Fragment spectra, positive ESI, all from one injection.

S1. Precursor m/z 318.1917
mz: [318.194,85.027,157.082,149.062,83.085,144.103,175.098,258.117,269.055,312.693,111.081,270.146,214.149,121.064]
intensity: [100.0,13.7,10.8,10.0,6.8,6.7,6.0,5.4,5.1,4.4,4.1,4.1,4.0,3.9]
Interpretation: The ion is C15H28NO6+. A better scan would help confirm this. Elutes at 127 s.

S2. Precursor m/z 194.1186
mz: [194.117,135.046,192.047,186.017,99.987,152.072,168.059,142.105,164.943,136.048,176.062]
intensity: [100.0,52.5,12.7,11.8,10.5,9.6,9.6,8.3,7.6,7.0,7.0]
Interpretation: Likely formula C11H15NO2 ([M+H]+, ion C11H16NO2+). Elutes at 69 s.

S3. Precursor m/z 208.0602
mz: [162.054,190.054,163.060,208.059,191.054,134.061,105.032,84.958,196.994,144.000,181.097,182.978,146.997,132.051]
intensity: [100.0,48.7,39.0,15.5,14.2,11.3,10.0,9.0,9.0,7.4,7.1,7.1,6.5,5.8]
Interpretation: The ion is C10H10NO4+. A better scan would help confirm this. Elutes at 94 s.

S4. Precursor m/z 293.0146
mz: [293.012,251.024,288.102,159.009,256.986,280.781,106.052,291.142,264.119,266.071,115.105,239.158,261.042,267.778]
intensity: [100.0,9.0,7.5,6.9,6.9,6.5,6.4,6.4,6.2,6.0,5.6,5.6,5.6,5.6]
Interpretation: Best ion formula, uncertain: C9H10N4NaO2S2+. A better scan would help confirm this. Elutes at 135 s.

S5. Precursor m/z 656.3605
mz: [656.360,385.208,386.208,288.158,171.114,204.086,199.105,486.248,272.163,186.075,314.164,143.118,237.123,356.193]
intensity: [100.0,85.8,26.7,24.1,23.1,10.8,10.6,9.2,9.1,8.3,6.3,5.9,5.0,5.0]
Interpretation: Likely formula C29H49N7O10 ([M+H]+, ion C29H50N7O10+). Likely class: Polypeptides. A better scan would help confirm this. (p = 0.84). Elutes at 124 s.
Peaks:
- 656.360: C29H50N7O10+ (precursor)
- 199.105: C4H15N4O5+
- 171.114: C8H15N2O2+
- 143.118: C7H15N2O+
Candidates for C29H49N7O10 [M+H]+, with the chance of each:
- CC(N)C(=O)NC(C(=O)NC(C(=O)N1CCCC1C(=O)N1CCCC1C(=O)NC(C(=O)NC(C)C(=O)O)C(C)O)C(C)O)C(C)C (in silico) (0.12)
- not listed (0.88)

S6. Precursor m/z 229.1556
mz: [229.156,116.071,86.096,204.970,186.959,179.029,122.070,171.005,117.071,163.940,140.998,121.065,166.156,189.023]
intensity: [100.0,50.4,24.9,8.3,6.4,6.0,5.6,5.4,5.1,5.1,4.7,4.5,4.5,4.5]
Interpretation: Likely formula C11H20N2O3 ([M+H]+, ion C11H21N2O3+). Likely class: Carboxylic acids and derivatives. (p = 0.75). Elutes at 50 s.
Peaks:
- 229.156: C11H21N2O3+ (precursor)
- 121.065: C8H9O+
- 116.071: C5H10NO2+
- 86.096: C5H12N+
Candidates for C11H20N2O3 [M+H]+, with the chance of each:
- H-Ile-Pro-OH, CCC(C)C(N)C(=O)N1CCCC1C(=O)O (0.11)
- Leucylproline, CC(C)CC(N)C(=O)N1CCCC1C(=O)O (0.07)
- not listed (0.82)

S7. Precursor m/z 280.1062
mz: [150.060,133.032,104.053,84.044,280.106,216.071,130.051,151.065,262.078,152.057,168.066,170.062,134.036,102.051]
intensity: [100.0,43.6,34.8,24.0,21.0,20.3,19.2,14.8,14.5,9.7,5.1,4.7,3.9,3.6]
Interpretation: Ranked ion formulas (unconfirmed): C11H22NO3S2+ (score 0.11, explains 83%). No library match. Elutes at 35 s.

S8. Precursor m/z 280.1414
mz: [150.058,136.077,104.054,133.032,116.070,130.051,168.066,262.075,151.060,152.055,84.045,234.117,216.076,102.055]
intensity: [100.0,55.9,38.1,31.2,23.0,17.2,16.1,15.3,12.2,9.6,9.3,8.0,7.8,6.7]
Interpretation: Fragments with one fitting formula: 116.070 C5H10NO2+, 102.055 C4H8NO2+, 84.045 C4H6NO+. Ranked ion formulas (unconfirmed): C12H26NO2S2+ (score 0.16, explains 63%). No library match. Elutes at 44 s.

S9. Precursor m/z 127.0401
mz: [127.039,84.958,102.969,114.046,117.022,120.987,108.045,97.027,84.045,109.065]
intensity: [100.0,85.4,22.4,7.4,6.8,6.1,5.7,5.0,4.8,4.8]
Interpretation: Likely inorganic or metal-containing ion. (p = 0.80). Elutes at 69 s.

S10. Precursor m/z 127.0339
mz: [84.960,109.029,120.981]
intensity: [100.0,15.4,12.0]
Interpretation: Likely inorganic or metal-containing ion. (p = 0.80). Elutes at 76 s.

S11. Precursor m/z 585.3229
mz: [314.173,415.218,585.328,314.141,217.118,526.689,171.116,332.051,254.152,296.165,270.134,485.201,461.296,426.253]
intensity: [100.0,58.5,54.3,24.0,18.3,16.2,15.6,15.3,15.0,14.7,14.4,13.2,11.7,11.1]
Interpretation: Likely formula C26H44N6O9 ([M+H]+, ion C26H45N6O9+). Likely class: Polypeptides. A better scan would help confirm this. (p = 0.91). Elutes at 111 s.
Peaks:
- 585.328: C26H45N6O9+ (precursor)
- 485.201: C19H29N6O9+
- 332.051: C9H10N5O9+
- 296.165: C19H22NO2+
- 217.118: C9H17N2O4+
- 171.116: C13H15+
Candidates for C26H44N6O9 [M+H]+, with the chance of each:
- CC(N)C(=O)NC(C(=O)NC(C(=O)N1CCCC1C(=O)N1CCCC1C(=O)NC(C(=O)O)C(C)O)C(C)O)C(C)C (in silico) (0.14)
- not listed (0.86)

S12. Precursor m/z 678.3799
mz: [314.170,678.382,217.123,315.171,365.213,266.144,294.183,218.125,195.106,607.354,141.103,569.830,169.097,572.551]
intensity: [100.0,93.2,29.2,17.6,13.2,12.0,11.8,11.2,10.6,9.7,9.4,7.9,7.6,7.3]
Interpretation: Likely formula C32H51N7O9 ([M+H]+, ion C32H52N7O9+). Likely class: Polypeptides. A better scan would help confirm this. (p = 0.92). Elutes at 132 s.
Peaks:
- 678.382: C32H52N7O9+ (precursor)
- 294.183: C15H24N3O3+
- 266.144: C8H20N5O5+
- 217.123: C14H17O2+
- 169.097: C8H13N2O2+
- 141.103: C7H13N2O+
Candidates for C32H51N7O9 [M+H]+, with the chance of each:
- CC(N)C(=O)N1CCCC1C(=O)N1CCCC1C(=O)NC(C(=O)N1CCCC1C(=O)N1CCCC1C(=O)NC(C(=O)O)C(C)O)C(C)C (in silico) (0.18)
- not listed (0.82)

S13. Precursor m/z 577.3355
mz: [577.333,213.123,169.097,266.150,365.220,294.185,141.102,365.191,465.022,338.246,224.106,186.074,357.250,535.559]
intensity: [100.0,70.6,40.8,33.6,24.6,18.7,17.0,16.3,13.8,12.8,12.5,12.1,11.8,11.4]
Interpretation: Likely formula C28H44N6O7 ([M+H]+, ion C28H45N6O7+). Likely class: Polypeptides. A better scan would help confirm this. (p = 0.90). Elutes at 129 s.
Peaks:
- 577.333: C28H45N6O7+ (precursor)
- 266.150: C13H20N3O3+
- 213.123: C10H17N2O3+
- 186.074: C3H12N3O6+
- 169.097: C8H13N2O2+
- 141.102: C7H13N2O+
Candidates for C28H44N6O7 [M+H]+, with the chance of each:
- CC(N)C(=O)N1CCCC1C(=O)N1CCCC1C(=O)NC(C(=O)N1CCCC1C(=O)N1CCCC1C(=O)O)C(C)C (in silico) (0.17)
- not listed (0.83)

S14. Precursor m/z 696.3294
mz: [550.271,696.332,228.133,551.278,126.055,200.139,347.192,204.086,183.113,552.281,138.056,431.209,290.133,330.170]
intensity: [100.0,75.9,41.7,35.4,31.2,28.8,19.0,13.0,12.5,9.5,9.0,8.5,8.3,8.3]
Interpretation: Likely formula C28H49N5O15 ([M+H]+, ion C28H50N5O15+). (p = 0.76). Elutes at 35 s.
Peaks:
- 347.192: C14H27N4O6+
- 204.086: C8H14NO5+
- 200.139: C9H18N3O2+
- 183.113: C9H15N2O2+
- 138.056: C7H8NO2+
- 126.055: C6H8NO2+
Candidates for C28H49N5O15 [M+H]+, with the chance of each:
- CC(=O)NC1C(NC(=O)CC(N)C(=O)NC(CC(C)C)C(=O)NC(C(=O)O)C(C)OC2OC(C)C(O)C(O)C2O)OC(CO)C(O)C1O (in silico) (0.12)
- not listed (0.88)

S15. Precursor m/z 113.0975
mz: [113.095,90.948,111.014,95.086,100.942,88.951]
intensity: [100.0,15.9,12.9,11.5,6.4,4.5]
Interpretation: Best ion formula, uncertain: C7H13O+. A better scan would help confirm this. Elutes at 82 s.

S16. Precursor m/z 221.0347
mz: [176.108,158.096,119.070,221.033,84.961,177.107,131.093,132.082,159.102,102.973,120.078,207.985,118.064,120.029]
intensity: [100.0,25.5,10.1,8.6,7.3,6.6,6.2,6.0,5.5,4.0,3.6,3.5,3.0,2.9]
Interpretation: No confident formula. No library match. Elutes at 44 s.

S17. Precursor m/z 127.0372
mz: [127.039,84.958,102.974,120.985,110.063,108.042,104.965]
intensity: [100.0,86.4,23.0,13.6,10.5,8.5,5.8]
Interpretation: Likely inorganic or metal-containing ion. (p = 0.80). Elutes at 97 s.

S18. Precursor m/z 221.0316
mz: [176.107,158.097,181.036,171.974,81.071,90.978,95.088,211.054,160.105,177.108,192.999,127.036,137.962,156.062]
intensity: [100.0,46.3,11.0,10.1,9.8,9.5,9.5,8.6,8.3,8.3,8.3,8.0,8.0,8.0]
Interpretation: No confident formula. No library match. Elutes at 46 s.

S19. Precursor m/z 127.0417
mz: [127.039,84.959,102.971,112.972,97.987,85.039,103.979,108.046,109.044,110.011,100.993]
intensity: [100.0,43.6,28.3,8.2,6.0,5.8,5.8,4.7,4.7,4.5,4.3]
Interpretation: Likely inorganic or metal-containing ion. A better scan would help confirm this. (p = 0.61). Elutes at 76 s.

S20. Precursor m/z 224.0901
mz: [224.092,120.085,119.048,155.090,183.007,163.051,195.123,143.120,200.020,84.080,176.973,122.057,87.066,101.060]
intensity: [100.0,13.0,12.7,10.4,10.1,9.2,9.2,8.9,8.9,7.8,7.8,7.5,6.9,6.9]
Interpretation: The ion is C9H15NNaO4+. This ion alone may not settle the call. Elutes at 33 s.

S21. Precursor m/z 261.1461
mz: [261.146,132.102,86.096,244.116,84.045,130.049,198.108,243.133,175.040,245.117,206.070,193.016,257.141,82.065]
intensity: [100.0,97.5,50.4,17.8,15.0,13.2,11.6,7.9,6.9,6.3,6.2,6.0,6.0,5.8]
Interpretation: [M+H]+ of C11H20N2O5; a weak lead is gamma-Glutamylleucine, CC(C)CC(NC(=O)CCC(N)C(=O)O)C(=O)O or something close to it. Likely class: Carboxylic acids and derivatives. (p = 0.58). Elutes at 59 s.
Peaks:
- 261.146: C11H21N2O5+ (precursor)
- 244.116: C11H18NO5+ (NH3 lost)
- 243.133: C11H19N2O4+ (H2O lost)
- 132.102: C6H14NO2+
- 130.049: C5H8NO3+
- 86.096: C5H12N+
- 84.045: C4H6NO+
- 82.065: C5H8N+
Candidates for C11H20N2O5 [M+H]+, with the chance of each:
- gamma-Glutamylleucine, CC(C)CC(NC(=O)CCC(N)C(=O)O)C(=O)O (0.45)
- gamma-Glu-Ile, CCC(C)C(NC(=O)CCC(N)C(=O)O)C(=O)O (0.21)
- 2-[[(4S)-4-amino-4-carboxybutanoyl]amino]hexanoic acid, CCCCC(NC(=O)CCC(N)C(=O)O)C(=O)O (0.07)
- not listed (0.27)

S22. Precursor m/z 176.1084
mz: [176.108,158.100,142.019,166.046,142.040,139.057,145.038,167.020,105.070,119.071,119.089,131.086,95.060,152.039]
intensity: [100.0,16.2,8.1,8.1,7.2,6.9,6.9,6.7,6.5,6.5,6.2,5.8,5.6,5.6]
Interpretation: The ion is C11H14NO+. A better scan would help confirm this. Elutes at 42 s.

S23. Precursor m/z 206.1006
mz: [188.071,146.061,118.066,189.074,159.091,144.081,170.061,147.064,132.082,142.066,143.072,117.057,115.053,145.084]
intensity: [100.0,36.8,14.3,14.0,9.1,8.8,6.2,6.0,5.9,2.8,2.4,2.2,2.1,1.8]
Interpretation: Fragments with one fitting formula: 132.082 C9H10N+, 118.066 C8H8N+. No confident formula. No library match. Elutes at 58 s.

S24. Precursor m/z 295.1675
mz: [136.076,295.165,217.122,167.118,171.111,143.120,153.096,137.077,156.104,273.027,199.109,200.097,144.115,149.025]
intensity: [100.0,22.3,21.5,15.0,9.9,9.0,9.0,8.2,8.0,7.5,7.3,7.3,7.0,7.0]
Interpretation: [M+H]+ of C15H22N2O4; a weak lead is H-Tyr-Leu-OH, CC(C)CC(NC(=O)C(N)Cc1ccc(O)cc1)C(=O)O or something close to it. (p = 0.56). Elutes at 114 s.
Peaks:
- 295.165: C15H23N2O4+ (precursor)
- 217.122: C14H17O2+ (CH6N2O2 lost)
- 199.109: C9H15N2O3+ (C6H8O lost)
- 167.118: C9H15N2O+
- 156.104: C8H14NO2+
- 149.025: C8H5O3+
- 136.076: C8H10NO+

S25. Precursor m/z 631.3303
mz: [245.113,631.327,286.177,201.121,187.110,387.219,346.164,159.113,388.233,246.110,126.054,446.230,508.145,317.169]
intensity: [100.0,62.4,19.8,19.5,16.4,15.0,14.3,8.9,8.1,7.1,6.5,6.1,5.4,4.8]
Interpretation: Likely formula C27H46N6O11 ([M+H]+, ion C27H47N6O11+). A better scan would help confirm this. (p = 0.80). Elutes at 116 s.
Peaks:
- 631.327: C27H47N6O11+ (precursor)
- 286.177: C13H24N3O4+
- 246.110: C9H16N3O5+
- 187.110: C8H15N2O3+
- 159.113: C7H15N2O2+
- 126.054: C6H8NO2+

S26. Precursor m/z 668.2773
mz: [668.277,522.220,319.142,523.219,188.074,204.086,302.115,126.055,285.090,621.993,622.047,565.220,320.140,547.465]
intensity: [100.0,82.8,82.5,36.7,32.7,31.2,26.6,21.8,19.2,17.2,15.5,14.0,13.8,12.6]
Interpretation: Precursor loses C6H10O4 to 522.220. Ranked ion formulas (unconfirmed): C39H43NO7P+ (score 0.13, explains 73%). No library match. Elutes at 109 s.

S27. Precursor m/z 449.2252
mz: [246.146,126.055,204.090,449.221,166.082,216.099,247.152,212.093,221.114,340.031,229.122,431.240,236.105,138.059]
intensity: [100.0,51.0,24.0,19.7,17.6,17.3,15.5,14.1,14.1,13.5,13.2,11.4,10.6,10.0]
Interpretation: Best ion formula, uncertain: C18H33N4O9+. A better scan would help confirm this. (p = 0.79). Elutes at 35 s.
Peaks:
- 449.221: C18H33N4O9+ (precursor)
- 246.146: C10H20N3O4+
- 229.122: C15H17O2+
- 221.114: C8H17N2O5+
- 216.099: C8H14N3O4+
- 212.093: C10H14NO4+
- 166.082: C4H12N3O4+
- 126.055: C6H8NO2+

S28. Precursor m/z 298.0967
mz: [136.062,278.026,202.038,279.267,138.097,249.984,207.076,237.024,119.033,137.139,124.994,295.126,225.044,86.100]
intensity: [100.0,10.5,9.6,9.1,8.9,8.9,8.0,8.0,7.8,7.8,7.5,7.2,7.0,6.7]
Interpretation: [M+H]+ of C11H15N5O3S; best candidate, uncertain: 5'-methylthioadenosine, CSCC1OC(n2cnc3c(N)ncnc32)C(O)C1O. A better scan would help confirm this. (p = 0.52). Elutes at 61 s.
Peaks:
- 225.044: C8H9N4O2S+ (C3H7NO lost)
- 136.062: C5H6N5+
Candidates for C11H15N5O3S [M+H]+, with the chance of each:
- 5'-methylthioadenosine, CSCC1OC(n2cnc3c(N)ncnc32)C(O)C1O (0.52)
- CSC1C(O)C(CO)OC1n1cnc2c(N)ncnc21 (0.05)
- not listed (0.43)

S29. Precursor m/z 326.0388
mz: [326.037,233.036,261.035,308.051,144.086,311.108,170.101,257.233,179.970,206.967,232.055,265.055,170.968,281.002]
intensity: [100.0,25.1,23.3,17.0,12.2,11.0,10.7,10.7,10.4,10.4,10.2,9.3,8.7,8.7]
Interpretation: Best ion formula, uncertain: C11H12N5O3S2+. A better scan would help confirm this. Elutes at 90 s.

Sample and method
Sample origin: Homo sapiens
MS platform: impact
Extract: ethanol-water (9:1)
Method: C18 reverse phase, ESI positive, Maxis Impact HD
Material: feces
Time: day 0
Clinical group: healthy
Project: Malawi Legume Study
Accession: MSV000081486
